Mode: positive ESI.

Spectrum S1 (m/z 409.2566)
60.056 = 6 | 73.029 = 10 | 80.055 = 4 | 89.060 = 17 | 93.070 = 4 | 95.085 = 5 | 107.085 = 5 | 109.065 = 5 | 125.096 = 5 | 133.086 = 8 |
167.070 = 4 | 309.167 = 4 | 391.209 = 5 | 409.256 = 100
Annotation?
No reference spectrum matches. Formula: undetermined. Fragments with one fitting formula: 133.086 C6H13O3+, 125.096 C8H13O+, 109.065 C7H9O+, 107.085 C8H11+, 95.085 C7H11+, 93.070 C7H9+, 89.060 C4H9O2+, 73.029 C3H5O2+. Commonly read as 133.086 (polyethylene glycol unit), 89.060 (polyethylene glycol unit), though other structures fit. It comes off at 225 s.

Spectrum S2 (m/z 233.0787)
59.050 = 32 = C3H7O+ | 105.070 = 9 = C8H9+ | 119.085 = 10 = C9H11+ | 129.070 = 9 = C10H9+ | 145.101 = 14 | 147.117 = 13 | 173.132 = 10 | 174.068 = 9 = C11H10O2+• | 175.075 = 12 = C11H11O2+ (loss of H3NaO2) | 175.112 = 19 |
187.076 = 8 | 189.091 = 10 | 215.143 = 11 | 233.079 = 100 = C11H14NaO4+ (precursor)
Identity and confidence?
Best ion formula, uncertain: C11H14NaO4+. It comes off at 228 s.

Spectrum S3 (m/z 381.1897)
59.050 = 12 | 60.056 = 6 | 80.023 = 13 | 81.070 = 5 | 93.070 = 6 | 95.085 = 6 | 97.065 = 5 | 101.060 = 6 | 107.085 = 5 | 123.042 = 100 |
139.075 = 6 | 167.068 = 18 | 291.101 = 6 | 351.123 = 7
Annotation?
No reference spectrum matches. Formula: undetermined. Fragments with one fitting formula: 139.075 C8H11O2+, 101.060 C5H9O2+, 95.085 C7H11+, 93.070 C7H9+, 81.070 C6H9+, 59.050 C3H7O+. It comes off at 229 s.

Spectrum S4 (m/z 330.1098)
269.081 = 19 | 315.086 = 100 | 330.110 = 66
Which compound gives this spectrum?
Likely metal adduct ion. It comes off at 232 s.

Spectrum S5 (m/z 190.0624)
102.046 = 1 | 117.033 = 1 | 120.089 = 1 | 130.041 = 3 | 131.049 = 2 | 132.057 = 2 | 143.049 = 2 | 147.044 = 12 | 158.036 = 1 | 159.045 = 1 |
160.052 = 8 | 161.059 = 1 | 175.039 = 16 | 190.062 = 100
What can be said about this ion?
Probably not a sample metabolite as such: calcium adduct ion, CaC5H14N2O3+. It comes off at 233 s.

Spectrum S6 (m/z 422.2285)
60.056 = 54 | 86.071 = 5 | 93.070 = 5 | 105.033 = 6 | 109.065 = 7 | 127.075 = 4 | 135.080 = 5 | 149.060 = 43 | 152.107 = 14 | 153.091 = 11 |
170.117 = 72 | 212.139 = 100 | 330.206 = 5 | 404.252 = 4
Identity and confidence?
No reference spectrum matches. Formula candidates: C21H32N3O6+, score 0.49. Fragments with one fitting formula: 170.117 C9H16NO2+, 153.091 C9H13O2+, 152.107 C9H14NO+, 135.080 C9H11O+, 109.065 C7H9O+, 93.070 C7H9+. It comes off at 234 s.

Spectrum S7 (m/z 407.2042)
60.056 = 6 | 167.068 = 6 = C7H12NaO3+ | 233.115 = 11 = C12H18NaO3+ | 251.125 = 100 = C12H20NaO4+ | 265.142 = 7 | 293.136 = 14 = C14H22NaO5+ | 389.188 = 5 | 407.203 = 85 = C20H32NaO7+ (precursor)
Identity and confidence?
Likely formula C20H32O7 ([M+Na]+, ion C20H32NaO7+). This scan alone may not settle the call. It comes off at 234 s.

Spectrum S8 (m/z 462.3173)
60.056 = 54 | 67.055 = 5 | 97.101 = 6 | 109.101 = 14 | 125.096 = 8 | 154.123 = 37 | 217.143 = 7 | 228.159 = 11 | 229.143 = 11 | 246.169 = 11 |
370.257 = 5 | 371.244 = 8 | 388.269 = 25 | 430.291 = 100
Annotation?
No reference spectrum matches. Formula candidates: C22H44N3O7+, score 0.51. Top candidate: [M+H]+ of C22H43N3O7. Assuming C22H44N3O7+: assigned ions: 430.291 C21H40N3O6+, 388.269 C20H38NO6+, 371.244 C20H35O6+, 246.169 C12H24NO4+, 229.143 C12H21O4+, 228.159 C12H22NO3+, 217.143 C11H21O4+, 154.123 C9H16NO+, 125.096 C8H13O+, 109.101 C8H13+, 97.101 C7H13+, 67.055 C5H7+. Precursor loses CH4O to 430.291. It comes off at 235 s.

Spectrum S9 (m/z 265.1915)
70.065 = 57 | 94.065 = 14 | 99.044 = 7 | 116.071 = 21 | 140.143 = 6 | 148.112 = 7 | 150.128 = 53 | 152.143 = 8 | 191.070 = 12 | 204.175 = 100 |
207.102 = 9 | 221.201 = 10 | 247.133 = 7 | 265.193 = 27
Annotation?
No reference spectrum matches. Formula candidates: C15H25N2O2+, score 0.79. Assuming C15H25N2O2+: assigned ions: 221.201 C14H25N2+, 204.175 C14H22N+, 152.143 C10H18N+, 150.128 C10H16N+, 148.112 C10H14N+, 140.143 C9H18N+, 116.071 C5H10NO2+, 99.044 C5H7O2+, 94.065 C6H8N+, 70.065 C4H8N+. It comes off at 237 s.

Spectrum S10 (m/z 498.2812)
60.056 = 49 | 105.034 = 5 = C7H5O+ | 109.101 = 12 = C8H13+ | 149.060 = 25 = C9H9O2+ | 154.123 = 28 = C9H16NO+ | 173.117 = 4 = C9H17O3+ | 228.159 = 15 = C12H22NO3+ | 229.143 = 14 = C12H21O4+ | 246.170 = 40 = C12H24NO4+ | 288.192 = 100 = C13H26N3O4+
What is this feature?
Best ion formula, uncertain: C24H40N3O8+. It comes off at 238 s.

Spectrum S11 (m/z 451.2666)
60.056 = 2 | 107.086 = 2 = C8H11+ | 125.096 = 2 = C8H13O+ | 137.060 = 2 = C8H9O2+ | 165.090 = 2 = C8H14NaO2+ | 167.069 = 2 = C7H12NaO3+ | 191.104 = 10 = C10H16NaO2+ | 251.126 = 7 = C12H20NaO4+ | 292.166 = 2 | 335.146 = 3 = C16H24NaO6+ |
335.182 = 18 = C17H28NaO5+ | 393.226 = 8 | 433.257 = 6 | 451.269 = 100 = C23H40NaO7+ (precursor)
Which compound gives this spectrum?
Best ion formula, uncertain: C23H40NaO7+. This scan alone may not settle the call. It comes off at 238 s.

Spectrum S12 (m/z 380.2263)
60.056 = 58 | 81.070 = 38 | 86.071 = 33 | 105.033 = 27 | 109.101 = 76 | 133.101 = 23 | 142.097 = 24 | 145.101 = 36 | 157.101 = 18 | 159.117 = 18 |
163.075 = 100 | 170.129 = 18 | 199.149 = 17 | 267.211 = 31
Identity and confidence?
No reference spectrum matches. Formula: undetermined. Fragments with one fitting formula: 170.129 C8H16N3O+, 159.117 C12H15+, 157.101 C12H13+, 145.101 C11H13+, 142.097 C6H12N3O+, 133.101 C10H13+, 109.101 C8H13+, 86.071 C3H8N3+, 81.070 C6H9+. It comes off at 238 s.

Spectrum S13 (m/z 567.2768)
60.056 = 6 | 80.055 = 6 | 89.060 = 16 = C4H9O2+ | 137.059 = 6 = C8H9O2+ | 143.045 = 9 | 167.070 = 7 = C9H11O3+ | 181.049 = 9 = C9H9O4+ | 185.042 = 11 = C6H10NaO5+ | 201.037 = 8 = C6H10NaO6+ | 275.074 = 6 = C9H16NaO8+ |
331.101 = 35 = C12H20NaO9+ | 373.147 = 9 = C15H26NaO9+ | 441.174 = 8 | 567.279 = 100 = C27H44NaO11+ (precursor)
Annotation?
Best ion formula, uncertain: C27H44NaO11+. It comes off at 239 s.

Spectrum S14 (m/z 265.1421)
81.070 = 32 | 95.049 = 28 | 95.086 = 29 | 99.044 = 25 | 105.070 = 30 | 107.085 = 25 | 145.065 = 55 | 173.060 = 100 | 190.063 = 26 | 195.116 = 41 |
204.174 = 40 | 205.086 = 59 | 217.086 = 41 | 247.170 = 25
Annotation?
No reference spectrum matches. Formula: undetermined. Fragments with one fitting formula: 107.085 C8H11+, 105.070 C8H9+, 99.044 C5H7O2+, 95.086 C7H11+, 95.049 C6H7O+, 81.070 C6H9+. It comes off at 239 s.

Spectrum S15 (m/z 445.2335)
95.085 = 9 = C7H11+ | 123.044 = 14 = C7H7O2+ | 145.065 = 20 = C10H9O+ | 171.080 = 9 = C12H11O+ | 172.112 = 10 = C12H14N+ | 189.091 = 9 = C12H13O2+ | 215.120 = 10 | 258.114 = 10 | 259.108 = 15 = C14H15N2O3+ | 259.144 = 11 = C15H19N2O2+ |
275.140 = 27 = C15H19N2O3+ | 303.134 = 100 = C16H19N2O4+ | 401.243 = 49 = C23H33N2O4+ (loss of CO2) | 445.233 = 89 = C24H33N2O6+ (precursor)
Best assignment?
Best ion formula, uncertain: C24H33N2O6+. It comes off at 240 s.

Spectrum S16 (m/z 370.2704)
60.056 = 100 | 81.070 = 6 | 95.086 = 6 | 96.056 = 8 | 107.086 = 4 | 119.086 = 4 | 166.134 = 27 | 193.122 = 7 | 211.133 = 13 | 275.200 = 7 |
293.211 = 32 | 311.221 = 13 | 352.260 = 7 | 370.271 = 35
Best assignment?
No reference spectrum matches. Formula candidates: C19H36N3O4+, score 0.90. Top candidate: [M+H]+ of C19H35N3O4. Assuming C19H36N3O4+: assigned ions: 352.260 C19H34N3O3+, 311.221 C18H31O4+, 293.211 C18H29O3+, 275.200 C18H27O2+, 211.133 C12H19O3+, 193.122 C12H17O2+, 166.134 C9H16N3+, 119.086 C9H11+, 107.086 C8H11+, 96.056 C4H6N3+, 95.086 C7H11+, 81.070 C6H9+. It comes off at 240 s.

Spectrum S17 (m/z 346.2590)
85.028 = 35 = C4H5O2+ | 107.085 = 28 = C8H11+ | 109.101 = 21 = C8H13+ | 123.080 = 21 = C8H11O+ | 125.096 = 59 = C8H13O+ | 127.112 = 34 = C8H15O+ | 155.106 = 31 = C9H15O2+ | 175.148 = 19 = C13H19+ | 193.158 = 29 | 211.169 = 39 = C13H23O2+ |
275.202 = 28 | 293.211 = 46 = C18H29O3+ (loss of 2 H2O + NH3) | 311.221 = 57 = C18H31O4+ (loss of H2O + NH3) | 328.227 = 100
Which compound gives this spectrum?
Likely formula C18H32O5 ([M+NH4]+, ion C18H36NO5+). It comes off at 241 s.

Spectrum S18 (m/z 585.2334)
111.044 = 6 = C6H7O2+ | 121.028 = 5 = C7H5O2+ | 151.039 = 28 = C8H7O3+ | 153.055 = 25 = C8H9O3+ | 167.070 = 6 = C9H11O3+ | 253.086 = 10 = C16H13O3+ | 281.117 = 5 = C18H17O3+ | 299.127 = 7 = C18H19O4+ | 309.112 = 5 = C19H17O4+ | 313.107 = 7 = C18H17O5+ |
327.123 = 45 = C19H19O5+ | 341.140 = 6 | 359.149 = 100 = C20H23O6+ | 371.150 = 6
Best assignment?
Likely formula C31H36O11 ([M+H]+, ion C31H37O11+). It comes off at 242 s.
Chance of each structure for C31H36O11 [M+H]+: COc1cc(C(=O)C(CO)Oc2c(OC)cc(C3Oc4c(OC)cc(CCCO)cc4C3CO)cc2OC)ccc1O (in silico) 0.17; COC1=CC2(C=C(OC)C1=O)C(CO)C(c1ccc(O)c(OC)c1)OC2C(CO)Oc1ccc(C=CCO)cc1OC 0.03; not listed 0.80

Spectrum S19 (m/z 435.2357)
60.056 = 8 | 86.071 = 13 | 93.070 = 9 = C7H9+ | 111.080 = 7 = C7H11O+ | 125.096 = 10 = C8H13O+ | 145.101 = 7 = C11H13+ | 153.091 = 8 = C9H13O2+ | 163.111 = 7 = C11H15O+ | 167.070 = 11 = C9H11O3+ | 225.110 = 7 = C10H18NaO4+ |
319.152 = 8 = C16H24NaO5+ | 377.231 = 45 = C20H34NaO5+ (loss of C2H2O2) | 417.262 = 12 | 435.229 = 100
Annotation?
Likely formula C22H36O7 ([M+Na]+, ion C22H36NaO7+). This scan alone may not settle the call. It comes off at 242 s.

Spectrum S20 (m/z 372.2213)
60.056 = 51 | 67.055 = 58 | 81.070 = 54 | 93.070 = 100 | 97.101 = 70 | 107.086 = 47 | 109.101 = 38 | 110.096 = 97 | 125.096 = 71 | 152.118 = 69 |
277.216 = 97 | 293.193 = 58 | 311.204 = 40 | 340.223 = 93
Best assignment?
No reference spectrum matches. Formula candidates: C19H34NO4S+, score 0.15. Fragments with one fitting formula: 152.118 C8H14N3+, 125.096 C8H13O+, 110.096 C7H12N+, 109.101 C8H13+, 107.086 C8H11+, 97.101 C7H13+, 93.070 C7H9+, 81.070 C6H9+, 67.055 C5H7+. It comes off at 243 s.

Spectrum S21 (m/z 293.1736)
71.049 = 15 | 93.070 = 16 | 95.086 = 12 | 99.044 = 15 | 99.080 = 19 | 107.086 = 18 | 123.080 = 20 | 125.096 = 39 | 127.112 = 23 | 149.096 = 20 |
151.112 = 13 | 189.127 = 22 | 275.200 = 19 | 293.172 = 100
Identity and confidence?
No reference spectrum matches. Formula: undetermined. Fragments with one fitting formula: 151.112 C10H15O+, 149.096 C10H13O+, 127.112 C8H15O+, 125.096 C8H13O+, 123.080 C8H11O+, 107.086 C8H11+, 99.080 C6H11O+, 99.044 C5H7O2+, 95.086 C7H11+, 93.070 C7H9+, 71.049 C4H7O+. It comes off at 244 s.

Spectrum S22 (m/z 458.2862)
56.050 = 5 = C3H6N+ | 60.056 = 10 | 97.101 = 9 = C7H13+ | 109.101 = 11 = C8H13+ | 125.096 = 12 = C8H13O+ | 154.123 = 42 = C9H16NO+ | 172.134 = 8 = C9H18NO2+ | 189.112 = 7 = C9H17O4+ | 214.155 = 8 = C10H20N3O2+ | 227.127 = 5 = C12H19O4+ |
228.160 = 7 = C12H22NO3+ | 246.170 = 7 = C12H24NO4+ | 416.264 = 13 = C21H38NO7+ (loss of CH2N2) | 458.286 = 100 = C22H40N3O7+ (precursor)
Identity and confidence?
Likely formula C22H39N3O7 ([M+H]+, ion C22H40N3O7+). It comes off at 245 s.

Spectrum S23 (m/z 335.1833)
125.096 = 7 = C8H13O+ | 277.177 = 100 = C15H26NaO3+ (loss of C2H2O2) | 317.210 = 6 | 335.182 = 79 = C17H28NaO5+ (precursor)
Which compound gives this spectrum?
Likely formula C17H28O5 ([M+Na]+, ion C17H28NaO5+). This ion alone may not settle the call. It comes off at 245 s.

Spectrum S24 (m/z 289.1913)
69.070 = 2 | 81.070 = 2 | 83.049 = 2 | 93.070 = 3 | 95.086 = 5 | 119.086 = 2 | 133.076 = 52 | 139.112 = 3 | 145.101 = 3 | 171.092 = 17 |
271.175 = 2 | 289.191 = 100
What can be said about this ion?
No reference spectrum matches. Formula candidates: C17H25N2O2+, score 0.44. Fragments with one fitting formula: 171.092 C11H11N2+, 139.112 C9H15O+, 133.076 C8H9N2+, 95.086 C7H11+, 93.070 C7H9+. It comes off at 246 s.

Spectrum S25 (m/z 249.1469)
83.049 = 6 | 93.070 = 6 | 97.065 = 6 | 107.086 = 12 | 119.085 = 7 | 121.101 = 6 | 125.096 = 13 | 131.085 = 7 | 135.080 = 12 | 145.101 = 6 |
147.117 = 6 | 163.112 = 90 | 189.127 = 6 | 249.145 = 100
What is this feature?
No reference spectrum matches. Formula: undetermined. Fragments with one fitting formula: 163.112 C11H15O+, 147.117 C11H15+, 145.101 C11H13+, 135.080 C9H11O+, 131.085 C10H11+, 125.096 C8H13O+, 121.101 C9H13+, 119.085 C9H11+, 107.086 C8H11+, 97.065 C6H9O+, 93.070 C7H9+, 83.049 C5H7O+. It comes off at 246 s.

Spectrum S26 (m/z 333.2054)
81.070 = 7 = C6H9+ | 93.070 = 7 = C7H9+ | 95.085 = 7 = C7H11+ | 105.070 = 7 = C8H9+ | 107.086 = 7 = C8H11+ | 109.065 = 6 = C7H9O+ | 119.086 = 7 = C9H11+ | 145.101 = 13 = C11H13+ | 147.117 = 9 = C11H15+ | 149.096 = 6 = C10H13O+ |
175.112 = 10 = C12H15O+ | 189.127 = 10 = C13H17O+ | 275.162 = 14 | 333.204 = 100 = C20H29O4+ (precursor)
Identity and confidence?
Best ion formula, uncertain: C20H29O4+. It comes off at 247 s.

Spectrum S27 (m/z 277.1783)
81.070 = 8 = C6H9+ | 93.070 = 15 = C7H9+ | 95.086 = 12 = C7H11+ | 105.070 = 7 = C8H9+ | 107.085 = 13 = C8H11+ | 109.101 = 7 = C8H13+ | 121.101 = 10 = C9H13+ | 133.101 = 8 = C10H13+ | 135.117 = 9 = C10H15+ | 147.117 = 7 = C11H15+ |
149.133 = 8 = C11H17+ | 191.107 = 8 | 259.169 = 7 | 277.178 = 100 = C15H26NaO3+ (precursor)
Best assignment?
Best ion formula, uncertain: C15H26NaO3+. It comes off at 248 s.

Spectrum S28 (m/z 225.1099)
71.050 = 18 = C4H7O+ | 81.070 = 12 = C6H9+ | 85.065 = 34 = C5H9O+ | 95.086 = 17 = C7H11+ | 99.044 = 18 = C5H7O2+ | 107.085 = 14 = C8H11+ | 121.101 = 11 = C9H13+ | 123.080 = 17 = C8H11O+ | 139.112 = 47 = C9H15O+ (loss of CH3NaO3) | 149.096 = 15 = C10H13O+ (loss of H5NaO3) |
155.107 = 35 = C9H15O2+ (loss of CH3NaO2) | 167.070 = 15 | 207.138 = 29 | 225.110 = 100 = C10H18NaO4+ (precursor)
Identity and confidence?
Likely formula C10H18O4 ([M+Na]+, ion C10H18NaO4+). This scan alone may not settle the call. It comes off at 249 s.

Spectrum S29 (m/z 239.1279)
69.070 = 30 = C5H9+ | 81.070 = 26 = C6H9+ | 105.034 = 29 = C7H5O+ | 105.070 = 30 = C8H9+ | 107.086 = 30 = C8H11+ | 133.101 = 39 = C10H13+ | 153.091 = 38 = C9H13O2+ (loss of C4H6O2) | 155.086 = 26 = C12H11+ (loss of CH8O4) | 161.096 = 31 = C11H13O+ (loss of C2H6O3) | 169.101 = 51 |
179.107 = 68 = C11H15O2+ (loss of C2H4O2) | 183.117 = 100 | 197.133 = 40 | 221.154 = 31
What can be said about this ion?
Best ion formula, uncertain: C13H19O4+. It comes off at 251 s.
Chance of each structure for C13H18O4 [M+H]+: CC(=O)OC1OC(=O)C=C2C(C)CCCC21C 0.07; CC12CCC3C(C1)C(C(=O)O2)C(=O)OC3(C)C 0.06; not listed 0.87

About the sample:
Source given for the study: environmental samples
Acquired on: Q Exactive
Preparation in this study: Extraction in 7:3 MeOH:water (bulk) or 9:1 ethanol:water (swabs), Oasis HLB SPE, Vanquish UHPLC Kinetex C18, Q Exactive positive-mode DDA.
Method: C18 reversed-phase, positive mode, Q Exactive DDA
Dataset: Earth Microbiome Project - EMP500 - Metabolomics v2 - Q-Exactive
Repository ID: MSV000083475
